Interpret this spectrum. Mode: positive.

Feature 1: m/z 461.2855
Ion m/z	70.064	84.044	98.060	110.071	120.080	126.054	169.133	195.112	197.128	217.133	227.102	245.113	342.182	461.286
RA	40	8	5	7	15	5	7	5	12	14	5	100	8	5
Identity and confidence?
Low-mass fragments fit 70.064 C4H8N+. Ranked ion formulas (unconfirmed): C22H41N2O8+ (score 0.09, explains 94%). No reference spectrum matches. Retention 5.7 min.

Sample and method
Sample origin: Burkholderia cenocepacia
MS platform: impact II
Strain: K56-2
Medium: LB
Treatment: vehicle (DMSO)
Extract: C18 solid-phase extraction
Time: 48 h
Data set: Burkholderia trimethoprim SCFM2vsLB
Keywords: Burkholderia cenocepacia, artificial CF sputum media, trimethoprim
